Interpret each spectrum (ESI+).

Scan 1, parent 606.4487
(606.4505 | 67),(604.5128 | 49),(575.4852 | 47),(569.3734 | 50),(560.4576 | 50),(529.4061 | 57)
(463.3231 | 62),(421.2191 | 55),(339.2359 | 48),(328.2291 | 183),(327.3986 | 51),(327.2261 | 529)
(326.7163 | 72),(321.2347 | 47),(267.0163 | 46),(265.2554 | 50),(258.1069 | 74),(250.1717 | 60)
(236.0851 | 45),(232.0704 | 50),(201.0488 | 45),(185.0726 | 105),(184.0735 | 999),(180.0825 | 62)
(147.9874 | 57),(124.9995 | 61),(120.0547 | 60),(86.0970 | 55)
Probably PC O-24:1, C32H64NO7P, as [M+H]+. (p = 0.82). Elutes at 544 s.
Annotated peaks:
  606.4505 = C32H65NO7P+ precursor
  124.9995 = C2H6O4P+
  86.0970 = C5H12N+

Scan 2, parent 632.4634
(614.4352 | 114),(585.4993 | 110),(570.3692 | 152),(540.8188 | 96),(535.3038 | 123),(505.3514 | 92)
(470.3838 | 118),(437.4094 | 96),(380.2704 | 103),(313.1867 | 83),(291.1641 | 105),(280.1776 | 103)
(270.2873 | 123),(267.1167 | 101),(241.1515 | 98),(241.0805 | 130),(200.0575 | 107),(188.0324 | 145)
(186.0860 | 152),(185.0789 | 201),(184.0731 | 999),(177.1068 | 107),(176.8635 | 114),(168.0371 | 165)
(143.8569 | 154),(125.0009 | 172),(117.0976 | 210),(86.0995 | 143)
Probably PC O-26:2, C34H66NO7P, as [M+H]+. Elutes at 562 s.

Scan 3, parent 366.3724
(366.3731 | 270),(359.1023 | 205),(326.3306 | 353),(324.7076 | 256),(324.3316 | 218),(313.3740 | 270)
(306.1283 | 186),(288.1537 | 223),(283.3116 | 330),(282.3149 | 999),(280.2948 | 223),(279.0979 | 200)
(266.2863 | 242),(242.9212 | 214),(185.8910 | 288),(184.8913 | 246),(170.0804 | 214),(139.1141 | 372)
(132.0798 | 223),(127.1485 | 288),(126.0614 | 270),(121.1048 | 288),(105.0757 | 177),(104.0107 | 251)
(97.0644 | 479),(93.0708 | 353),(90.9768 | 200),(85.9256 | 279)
Best ion formula, uncertain: C24H48NO+. Much of the strong signal is not assigned to this ion. Elutes at 640 s.

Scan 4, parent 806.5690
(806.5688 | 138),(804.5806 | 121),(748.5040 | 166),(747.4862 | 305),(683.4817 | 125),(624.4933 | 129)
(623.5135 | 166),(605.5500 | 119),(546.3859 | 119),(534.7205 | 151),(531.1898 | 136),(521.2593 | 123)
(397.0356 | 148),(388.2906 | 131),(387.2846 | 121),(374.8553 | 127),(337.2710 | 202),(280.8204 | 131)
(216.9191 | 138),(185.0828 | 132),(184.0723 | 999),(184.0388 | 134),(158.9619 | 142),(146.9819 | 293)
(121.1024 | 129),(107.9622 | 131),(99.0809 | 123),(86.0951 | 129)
C46H81NO8P+; most likely C46H80NO8P as [M+H]+. No structure assigned. Elutes at 797 s.

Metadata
Sample origin: Homo sapiens
Mass spectrometer: maXis
Preparation in this study: Sputum thawed, extracted with ethyl acetate/methanol or ethanol, diluted in methanol with ampicillin standard; UPLC Kinetex C18 column, 0.1% formic acid water/acetonitrile gradient, Bruker maXis impact qTOF.
Study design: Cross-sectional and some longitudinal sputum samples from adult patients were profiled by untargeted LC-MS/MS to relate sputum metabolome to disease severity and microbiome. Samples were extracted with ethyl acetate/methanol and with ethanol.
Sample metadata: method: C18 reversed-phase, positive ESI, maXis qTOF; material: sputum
Dataset: Cross Sectional CF Sputum Samples
